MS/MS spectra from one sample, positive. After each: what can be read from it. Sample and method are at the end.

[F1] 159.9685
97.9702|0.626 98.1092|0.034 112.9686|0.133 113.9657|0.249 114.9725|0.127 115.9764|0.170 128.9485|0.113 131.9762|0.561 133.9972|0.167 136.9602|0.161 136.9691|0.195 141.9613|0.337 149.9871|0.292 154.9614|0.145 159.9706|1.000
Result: Best ion formula, uncertain: C4H2NO4S+. A better scan would help confirm this. Observed at 10.0 min.

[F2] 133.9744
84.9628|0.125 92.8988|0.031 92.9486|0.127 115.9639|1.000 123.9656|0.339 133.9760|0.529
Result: Reads as inorganic or metal-containing ion. Estimated probability 0.80. Observed at 10.0 min.

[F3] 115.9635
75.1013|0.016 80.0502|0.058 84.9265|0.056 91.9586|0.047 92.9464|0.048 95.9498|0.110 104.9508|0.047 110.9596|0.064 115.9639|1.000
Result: Reads as inorganic or metal-containing ion. A better scan would help confirm this. Estimated probability 0.76. Observed at 10.0 min.

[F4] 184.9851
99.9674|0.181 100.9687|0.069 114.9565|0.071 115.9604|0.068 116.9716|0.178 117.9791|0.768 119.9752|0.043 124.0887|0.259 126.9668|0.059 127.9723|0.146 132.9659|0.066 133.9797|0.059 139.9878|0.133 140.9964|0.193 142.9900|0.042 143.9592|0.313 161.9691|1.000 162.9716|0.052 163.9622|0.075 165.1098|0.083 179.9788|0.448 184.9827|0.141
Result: Reads as inorganic or metal-containing ion. Estimated probability 0.80. Observed at 10.0 min.

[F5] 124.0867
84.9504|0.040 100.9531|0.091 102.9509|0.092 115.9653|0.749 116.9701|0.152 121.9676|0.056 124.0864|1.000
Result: Best ion formula, uncertain: C6H10N3+. Observed at 10.0 min.

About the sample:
Sample origin: Homo sapiens
Instrument: maXis
Preparation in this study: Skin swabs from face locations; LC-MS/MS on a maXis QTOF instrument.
Treatment: Colgate facial cleanser
Material: facial skin swab
Time: day 1, 24 hours after first use
Project: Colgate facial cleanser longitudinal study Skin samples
Tags: Facial cleanser, skin, temporal
MassIVE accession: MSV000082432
